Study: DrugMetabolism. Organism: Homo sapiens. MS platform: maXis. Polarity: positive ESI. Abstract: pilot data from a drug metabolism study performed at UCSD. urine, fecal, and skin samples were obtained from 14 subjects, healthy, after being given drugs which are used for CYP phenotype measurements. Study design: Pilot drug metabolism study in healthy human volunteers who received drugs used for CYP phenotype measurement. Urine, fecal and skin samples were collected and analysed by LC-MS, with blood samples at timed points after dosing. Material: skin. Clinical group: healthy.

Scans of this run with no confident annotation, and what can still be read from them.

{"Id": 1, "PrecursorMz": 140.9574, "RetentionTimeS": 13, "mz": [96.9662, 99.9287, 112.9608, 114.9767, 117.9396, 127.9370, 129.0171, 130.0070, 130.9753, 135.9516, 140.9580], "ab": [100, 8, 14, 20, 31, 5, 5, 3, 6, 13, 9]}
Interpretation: Likely inorganic or metal-containing ion. Confidence 0.80.

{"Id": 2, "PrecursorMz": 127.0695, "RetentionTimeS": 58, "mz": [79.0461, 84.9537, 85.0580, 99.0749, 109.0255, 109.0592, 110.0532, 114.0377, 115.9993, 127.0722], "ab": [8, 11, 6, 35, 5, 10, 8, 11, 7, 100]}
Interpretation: Neutral losses: H2O to 109.0592, CO to 99.0749, C2H2O to 85.0580.

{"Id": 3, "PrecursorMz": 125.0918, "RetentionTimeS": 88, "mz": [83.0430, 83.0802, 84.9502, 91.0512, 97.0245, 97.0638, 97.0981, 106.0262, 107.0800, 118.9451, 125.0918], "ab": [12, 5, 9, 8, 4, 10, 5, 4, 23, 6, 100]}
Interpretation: Neutral losses: H2O to 107.0800, C2H2O to 83.0802.

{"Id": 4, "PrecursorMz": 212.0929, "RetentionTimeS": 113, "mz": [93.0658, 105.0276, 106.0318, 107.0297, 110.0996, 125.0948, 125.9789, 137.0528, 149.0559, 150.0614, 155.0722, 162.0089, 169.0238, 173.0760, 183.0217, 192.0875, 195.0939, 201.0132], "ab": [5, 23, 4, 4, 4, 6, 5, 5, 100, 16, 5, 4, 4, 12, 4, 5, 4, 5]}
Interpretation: Best ion formula, uncertain: C10H14NO4+. Some main peaks are unassigned, so the spectrum may be mixed.

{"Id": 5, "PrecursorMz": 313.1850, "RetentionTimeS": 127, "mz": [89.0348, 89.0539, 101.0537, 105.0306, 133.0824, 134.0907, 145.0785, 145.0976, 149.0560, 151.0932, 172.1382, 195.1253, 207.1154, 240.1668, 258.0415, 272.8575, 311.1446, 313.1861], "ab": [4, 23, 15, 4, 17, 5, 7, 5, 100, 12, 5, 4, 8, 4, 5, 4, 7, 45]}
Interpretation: Ion formula C13H29O8+; adduct and structure open. This scan alone may not settle the call. Some main peaks are unassigned, so the spectrum may be mixed.

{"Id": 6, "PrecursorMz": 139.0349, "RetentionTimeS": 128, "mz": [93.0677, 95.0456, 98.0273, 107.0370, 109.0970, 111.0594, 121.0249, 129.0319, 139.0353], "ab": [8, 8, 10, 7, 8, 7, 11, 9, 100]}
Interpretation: Best ion formula, uncertain: C5H8NaO3+. This scan alone may not settle the call.

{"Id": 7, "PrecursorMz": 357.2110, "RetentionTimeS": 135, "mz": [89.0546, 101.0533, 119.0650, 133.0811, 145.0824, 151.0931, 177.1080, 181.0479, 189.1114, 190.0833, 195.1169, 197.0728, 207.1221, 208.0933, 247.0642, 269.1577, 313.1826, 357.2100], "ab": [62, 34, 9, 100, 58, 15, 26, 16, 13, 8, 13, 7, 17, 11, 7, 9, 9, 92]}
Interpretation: Ion formula C15H33O9+; adduct and structure open. This ion alone may not settle the call. Some main peaks are unassigned, so the spectrum may be mixed.

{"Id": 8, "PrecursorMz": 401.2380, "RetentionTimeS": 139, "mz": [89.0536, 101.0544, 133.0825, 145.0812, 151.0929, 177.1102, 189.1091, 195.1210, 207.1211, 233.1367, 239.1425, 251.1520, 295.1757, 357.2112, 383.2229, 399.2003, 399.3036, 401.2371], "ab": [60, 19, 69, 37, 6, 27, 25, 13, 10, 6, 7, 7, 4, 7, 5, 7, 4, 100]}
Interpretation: Best ion formula, uncertain: C17H37O10+. This scan alone may not settle the call. Some main peaks are unassigned, so the spectrum may be mixed.

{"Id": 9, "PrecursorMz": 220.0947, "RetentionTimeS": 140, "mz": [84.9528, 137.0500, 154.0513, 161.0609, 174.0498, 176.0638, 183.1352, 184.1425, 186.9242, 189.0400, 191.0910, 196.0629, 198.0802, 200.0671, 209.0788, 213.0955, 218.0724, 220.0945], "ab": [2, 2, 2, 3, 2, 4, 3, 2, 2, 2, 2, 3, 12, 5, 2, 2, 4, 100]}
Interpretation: Best ion formula, uncertain: C10H15NNaO3+. This ion alone may not settle the call.

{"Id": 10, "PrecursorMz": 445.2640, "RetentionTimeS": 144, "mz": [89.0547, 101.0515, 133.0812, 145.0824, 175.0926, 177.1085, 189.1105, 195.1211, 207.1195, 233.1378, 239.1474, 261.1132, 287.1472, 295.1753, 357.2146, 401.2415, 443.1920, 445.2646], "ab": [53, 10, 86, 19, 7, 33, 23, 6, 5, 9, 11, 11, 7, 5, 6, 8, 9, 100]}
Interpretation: Ion formula C19H41O11+; adduct and structure open. This scan alone may not settle the call. Some main peaks are unassigned, so the spectrum may be mixed.

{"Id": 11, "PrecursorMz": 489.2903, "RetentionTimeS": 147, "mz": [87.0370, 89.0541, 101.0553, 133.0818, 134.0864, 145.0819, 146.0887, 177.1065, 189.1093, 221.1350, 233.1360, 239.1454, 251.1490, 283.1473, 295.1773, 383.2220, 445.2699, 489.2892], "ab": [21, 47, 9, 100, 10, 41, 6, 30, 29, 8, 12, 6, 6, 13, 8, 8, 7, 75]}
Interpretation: Ion formula C21H45O12+; adduct and structure open. This scan alone may not settle the call. Some main peaks are unassigned, so the spectrum may be mixed.

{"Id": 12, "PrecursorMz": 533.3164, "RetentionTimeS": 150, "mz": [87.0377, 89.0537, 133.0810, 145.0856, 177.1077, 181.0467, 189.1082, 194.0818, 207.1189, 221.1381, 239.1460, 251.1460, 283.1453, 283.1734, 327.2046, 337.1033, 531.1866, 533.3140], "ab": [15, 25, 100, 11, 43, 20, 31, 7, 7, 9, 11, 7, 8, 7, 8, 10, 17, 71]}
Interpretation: Ion formula C23H49O13+; adduct and structure open. This scan alone may not settle the call. Some main peaks are unassigned, so the spectrum may be mixed.

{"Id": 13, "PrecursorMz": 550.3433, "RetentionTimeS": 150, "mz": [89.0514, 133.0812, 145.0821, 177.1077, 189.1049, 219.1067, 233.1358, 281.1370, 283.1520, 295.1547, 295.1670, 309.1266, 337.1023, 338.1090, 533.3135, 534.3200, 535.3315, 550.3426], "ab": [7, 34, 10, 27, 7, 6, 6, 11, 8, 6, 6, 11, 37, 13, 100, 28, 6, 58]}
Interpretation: Ion formula C23H52NO13+; adduct and structure open. This scan alone may not settle the call.

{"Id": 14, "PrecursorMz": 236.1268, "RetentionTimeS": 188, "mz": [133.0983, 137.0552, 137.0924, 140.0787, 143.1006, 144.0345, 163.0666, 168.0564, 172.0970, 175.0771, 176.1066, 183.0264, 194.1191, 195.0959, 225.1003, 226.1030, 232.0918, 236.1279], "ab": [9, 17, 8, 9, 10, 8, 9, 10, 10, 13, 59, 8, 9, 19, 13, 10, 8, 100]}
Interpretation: Best ion formula, uncertain: C13H18NO3+. This scan alone may not settle the call.

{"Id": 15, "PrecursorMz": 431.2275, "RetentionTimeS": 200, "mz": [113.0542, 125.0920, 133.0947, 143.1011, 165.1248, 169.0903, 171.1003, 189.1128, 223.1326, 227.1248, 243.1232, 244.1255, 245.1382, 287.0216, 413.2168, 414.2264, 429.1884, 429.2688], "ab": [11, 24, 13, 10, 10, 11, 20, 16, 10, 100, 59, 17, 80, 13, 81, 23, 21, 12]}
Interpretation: Neutral losses: H2O to 413.2168.

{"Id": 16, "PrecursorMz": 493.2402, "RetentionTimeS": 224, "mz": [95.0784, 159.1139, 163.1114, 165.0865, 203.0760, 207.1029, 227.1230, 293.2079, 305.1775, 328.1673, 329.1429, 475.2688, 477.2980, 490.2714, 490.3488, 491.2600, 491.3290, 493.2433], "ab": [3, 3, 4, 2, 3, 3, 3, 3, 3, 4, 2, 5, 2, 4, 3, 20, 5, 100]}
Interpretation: Not annotated.

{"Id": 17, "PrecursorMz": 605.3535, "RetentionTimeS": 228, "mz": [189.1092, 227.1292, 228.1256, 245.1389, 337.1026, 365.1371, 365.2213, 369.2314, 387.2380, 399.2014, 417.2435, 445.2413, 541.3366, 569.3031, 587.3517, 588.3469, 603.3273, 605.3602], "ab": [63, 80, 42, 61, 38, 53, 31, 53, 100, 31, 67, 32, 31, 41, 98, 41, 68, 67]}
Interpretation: Neutral losses: CH2O2 + H2O to 541.3366.

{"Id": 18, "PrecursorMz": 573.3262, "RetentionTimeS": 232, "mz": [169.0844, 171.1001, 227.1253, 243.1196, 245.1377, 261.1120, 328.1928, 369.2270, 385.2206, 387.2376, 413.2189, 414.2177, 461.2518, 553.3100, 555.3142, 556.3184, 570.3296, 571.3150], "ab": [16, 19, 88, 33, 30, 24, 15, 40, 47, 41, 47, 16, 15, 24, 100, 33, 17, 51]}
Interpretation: Ranked ion formulas (unconfirmed): C30H45N4O7+ (score 0.12, explains 89%). Neutral losses: H2O to 555.3142.

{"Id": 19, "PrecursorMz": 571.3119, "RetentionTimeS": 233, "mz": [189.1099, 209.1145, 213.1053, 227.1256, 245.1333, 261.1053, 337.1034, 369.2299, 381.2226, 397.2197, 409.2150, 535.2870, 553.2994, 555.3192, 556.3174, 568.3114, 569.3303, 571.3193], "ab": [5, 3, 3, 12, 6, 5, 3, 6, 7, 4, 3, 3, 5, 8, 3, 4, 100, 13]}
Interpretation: Ion formula C29H47O11+; adduct and structure open. This ion alone may not settle the call. Some main peaks are unassigned, so the spectrum may be mixed.

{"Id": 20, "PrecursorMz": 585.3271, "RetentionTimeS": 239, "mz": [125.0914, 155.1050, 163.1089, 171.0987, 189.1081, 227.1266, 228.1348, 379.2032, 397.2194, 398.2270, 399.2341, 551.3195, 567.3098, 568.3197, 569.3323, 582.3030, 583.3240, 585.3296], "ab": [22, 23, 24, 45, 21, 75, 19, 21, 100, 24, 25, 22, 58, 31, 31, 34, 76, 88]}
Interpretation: Best ion formula, uncertain: C30H49O11+.
Peak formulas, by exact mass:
  567.3098 = C30H47O10+
  399.2341 = C21H35O7+
  397.2194 = C21H33O7+
  227.1266 = C12H19O4+
  155.1050 = C9H15O2+

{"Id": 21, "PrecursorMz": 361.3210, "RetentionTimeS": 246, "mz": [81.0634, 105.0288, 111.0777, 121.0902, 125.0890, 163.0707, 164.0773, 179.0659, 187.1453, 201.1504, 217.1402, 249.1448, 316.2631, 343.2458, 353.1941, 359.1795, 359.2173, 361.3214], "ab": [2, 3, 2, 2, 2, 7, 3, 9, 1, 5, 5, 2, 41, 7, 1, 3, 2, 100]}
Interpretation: Ion formula C23H41N2O+; adduct and structure open. This scan alone may not settle the call. Confidence 0.96.
Peak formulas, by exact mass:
  361.3214 = precursor
  316.2631 = C21H34NO+

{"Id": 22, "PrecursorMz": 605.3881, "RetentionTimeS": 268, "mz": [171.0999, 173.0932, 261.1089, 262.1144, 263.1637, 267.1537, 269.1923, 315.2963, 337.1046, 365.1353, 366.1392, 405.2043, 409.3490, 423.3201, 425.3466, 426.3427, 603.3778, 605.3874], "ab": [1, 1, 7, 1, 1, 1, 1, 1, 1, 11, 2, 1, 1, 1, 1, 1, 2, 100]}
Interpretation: Best ion formula, uncertain: C29H58NaO11+. This ion alone may not settle the call.

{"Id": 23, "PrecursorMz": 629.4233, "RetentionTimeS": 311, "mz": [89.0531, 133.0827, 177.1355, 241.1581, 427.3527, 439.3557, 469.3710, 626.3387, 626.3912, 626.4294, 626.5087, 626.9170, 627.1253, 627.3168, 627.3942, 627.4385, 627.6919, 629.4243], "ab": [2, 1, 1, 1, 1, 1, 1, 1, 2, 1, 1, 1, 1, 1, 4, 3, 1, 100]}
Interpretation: No confident match or formula.

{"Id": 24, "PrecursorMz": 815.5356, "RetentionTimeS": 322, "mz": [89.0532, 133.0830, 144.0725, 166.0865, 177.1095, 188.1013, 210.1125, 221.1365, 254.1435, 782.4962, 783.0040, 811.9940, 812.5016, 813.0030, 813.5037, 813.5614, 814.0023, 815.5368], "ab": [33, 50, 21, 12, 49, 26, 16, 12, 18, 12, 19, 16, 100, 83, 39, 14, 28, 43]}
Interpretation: Best ion formula, uncertain: C46H81KO7P+. This ion alone may not settle the call. Some main peaks are unassigned, so the spectrum may be mixed.

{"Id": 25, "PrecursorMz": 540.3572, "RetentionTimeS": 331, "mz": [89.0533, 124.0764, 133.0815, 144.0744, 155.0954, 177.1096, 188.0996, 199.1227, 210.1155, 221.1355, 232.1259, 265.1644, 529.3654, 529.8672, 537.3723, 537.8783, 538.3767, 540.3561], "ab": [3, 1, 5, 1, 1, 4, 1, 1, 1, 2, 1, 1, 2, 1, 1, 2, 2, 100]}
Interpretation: Small ions: 144.0744 C5H10N3O2+, 124.0764 C7H10NO+.
